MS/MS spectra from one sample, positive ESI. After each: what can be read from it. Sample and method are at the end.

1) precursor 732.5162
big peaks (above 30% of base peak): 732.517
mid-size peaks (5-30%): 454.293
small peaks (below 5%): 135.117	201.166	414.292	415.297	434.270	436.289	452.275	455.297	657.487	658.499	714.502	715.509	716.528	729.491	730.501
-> A weak lead: PS 33:0, C39H76NO10P, [M+H-H2O]+. This scan alone may not settle the call. (p = 0.66). RT = 8.5 min.
Fragment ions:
- 135.117 = C10H15+
- 415.297 = C23H44O4P+
- 454.293 = C21H45NO7P+
- 657.487 = C37H70O7P+ (C2H5NO2 lost)
- 732.517 = C39H75NO9P+ (precursor)

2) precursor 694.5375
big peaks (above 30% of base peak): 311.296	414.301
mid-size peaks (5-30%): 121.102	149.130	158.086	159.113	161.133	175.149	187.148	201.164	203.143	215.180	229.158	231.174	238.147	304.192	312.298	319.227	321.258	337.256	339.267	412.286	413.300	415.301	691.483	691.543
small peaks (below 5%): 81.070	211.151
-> By mass alone: 161.133 C12H17+, 159.113 C7H15N2O2+. Formula: undetermined. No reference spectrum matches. RT = 8.5 min

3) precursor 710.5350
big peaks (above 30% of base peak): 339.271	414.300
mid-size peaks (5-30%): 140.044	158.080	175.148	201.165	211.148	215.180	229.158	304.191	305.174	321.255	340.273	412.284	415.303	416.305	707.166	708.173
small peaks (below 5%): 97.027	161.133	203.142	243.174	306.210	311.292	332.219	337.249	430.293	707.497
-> The ion is C44H72NO6+. This scan alone may not settle the call. RT = 8.5 min

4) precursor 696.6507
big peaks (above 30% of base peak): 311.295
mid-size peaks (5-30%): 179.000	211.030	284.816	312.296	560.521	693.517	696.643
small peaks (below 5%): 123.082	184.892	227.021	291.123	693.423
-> Tentative composition C43H86NO5+. This scan alone may not settle the call. (p = 0.76). RT = 8.2 min.
Fragment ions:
- 311.295 = C20H39O2+
- 696.643 = C43H86NO5+ (precursor)
Structure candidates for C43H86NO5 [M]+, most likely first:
- 2-hydroxyethyl-methyl-bis(2-octadecanoyloxyethyl)azanium, CCCCCCCCCCCCCCCCCC(=O)OCC[N+](C)(CCO)CCOC(=O)CCCCCCCCCCCCCCCCC (0.25)
- not listed (0.75)

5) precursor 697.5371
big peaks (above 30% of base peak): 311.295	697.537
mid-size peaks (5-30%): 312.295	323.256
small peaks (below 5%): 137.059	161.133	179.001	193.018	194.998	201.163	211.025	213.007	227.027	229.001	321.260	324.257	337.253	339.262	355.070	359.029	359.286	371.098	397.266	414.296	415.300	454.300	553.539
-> Tentative composition C42H74NaO6+. (p = 0.53). RT = 8.6 min.
Fragment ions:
- 161.133 = C12H17+
- 311.295 = C20H39O2+
- 323.256 = C18H36NaO3+
- 337.253 = C24H33O+
- 697.537 = C42H74NaO6+ (precursor)
Structure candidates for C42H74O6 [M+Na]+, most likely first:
- CCCCCCC(O)CCCCCCCCCCC(=O)OC1CCC2(C)C(CCC3C2CC(O)C2(C)C(C(C)CCC(=O)O)CCC32)C1 (in silico) (0.10)
- not listed (0.90)

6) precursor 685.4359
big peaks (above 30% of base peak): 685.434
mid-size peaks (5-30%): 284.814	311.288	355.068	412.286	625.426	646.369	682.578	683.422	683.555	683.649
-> Tentative composition C42H63NaO4P+. Another ion of the same compound would help confirm this. RT = 8.5 min

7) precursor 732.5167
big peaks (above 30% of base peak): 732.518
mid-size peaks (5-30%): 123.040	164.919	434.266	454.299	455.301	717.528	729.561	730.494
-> Tentative composition C39H75NO9P+. This scan alone may not settle the call. RT = 8.6 min

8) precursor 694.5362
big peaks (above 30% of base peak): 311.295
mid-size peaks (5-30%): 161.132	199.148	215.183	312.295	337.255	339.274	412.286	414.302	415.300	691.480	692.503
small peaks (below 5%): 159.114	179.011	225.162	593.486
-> Tentative composition C42H73NNaO5+. Another ion of the same compound would help confirm this. (p = 0.58). RT = 8.4 min.
Fragment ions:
- 161.132 = C12H17+
- 199.148 = C15H19+
- 311.295 = C20H39O2+
- 412.286 = C26H38NO3+
- 414.302 = C26H40NO3+
